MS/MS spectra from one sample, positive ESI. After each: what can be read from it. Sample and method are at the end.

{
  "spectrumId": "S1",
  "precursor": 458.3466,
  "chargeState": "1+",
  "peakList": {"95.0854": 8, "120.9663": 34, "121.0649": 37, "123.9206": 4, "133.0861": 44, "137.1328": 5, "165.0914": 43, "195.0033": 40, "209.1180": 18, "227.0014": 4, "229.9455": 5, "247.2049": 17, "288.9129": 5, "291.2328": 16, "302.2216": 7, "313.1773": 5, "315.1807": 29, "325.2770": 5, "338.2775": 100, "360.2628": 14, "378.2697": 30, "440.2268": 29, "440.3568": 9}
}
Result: Likely formula C25H44O6 ([M+NH4]+, ion C25H48NO6+). Retention 7.0 min.

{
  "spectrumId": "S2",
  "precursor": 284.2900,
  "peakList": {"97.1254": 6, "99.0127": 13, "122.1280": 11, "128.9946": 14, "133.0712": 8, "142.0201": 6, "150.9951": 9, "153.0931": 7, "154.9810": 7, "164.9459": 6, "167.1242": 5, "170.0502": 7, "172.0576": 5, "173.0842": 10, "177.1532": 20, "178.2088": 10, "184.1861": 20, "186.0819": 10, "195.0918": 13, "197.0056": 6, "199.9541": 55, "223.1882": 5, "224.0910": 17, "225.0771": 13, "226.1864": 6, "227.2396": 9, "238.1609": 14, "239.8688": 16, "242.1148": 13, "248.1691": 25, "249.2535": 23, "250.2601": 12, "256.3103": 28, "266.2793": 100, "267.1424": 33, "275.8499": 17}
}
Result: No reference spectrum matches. No formula scored well. Mass differences fit H2O to 266.2793, H2O + NH3 to 249.2535. Retention 10.5 min.

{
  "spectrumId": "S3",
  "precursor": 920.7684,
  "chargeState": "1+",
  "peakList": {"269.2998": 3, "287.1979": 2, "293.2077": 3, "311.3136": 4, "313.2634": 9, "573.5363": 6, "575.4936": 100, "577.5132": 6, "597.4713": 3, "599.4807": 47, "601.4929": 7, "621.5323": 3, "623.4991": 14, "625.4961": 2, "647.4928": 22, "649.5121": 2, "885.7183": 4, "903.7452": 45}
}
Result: The ion is C59H102NO6+. Retention 27.0 min.

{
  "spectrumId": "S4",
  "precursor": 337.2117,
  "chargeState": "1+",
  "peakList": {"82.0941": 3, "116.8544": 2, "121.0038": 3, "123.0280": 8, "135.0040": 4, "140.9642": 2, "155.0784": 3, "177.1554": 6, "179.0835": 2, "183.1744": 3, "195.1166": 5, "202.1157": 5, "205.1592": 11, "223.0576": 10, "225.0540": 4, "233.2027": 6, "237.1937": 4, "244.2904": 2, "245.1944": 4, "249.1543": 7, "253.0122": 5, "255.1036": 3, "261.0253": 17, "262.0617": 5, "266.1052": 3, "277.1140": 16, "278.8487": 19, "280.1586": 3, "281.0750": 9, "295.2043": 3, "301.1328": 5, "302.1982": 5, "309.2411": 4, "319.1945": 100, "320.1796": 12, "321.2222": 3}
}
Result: Best ion formula, uncertain: C18H29N2O4+. Much of the strong signal is not assigned to this ion. Retention 30.6 min.

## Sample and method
Organism: Homo sapiens
Mass spectrometer: LTQ Velos ETD
Material: blood plasma
Clinical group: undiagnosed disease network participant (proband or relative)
Method: LC-MS/MS lipidomics, positive mode
Title: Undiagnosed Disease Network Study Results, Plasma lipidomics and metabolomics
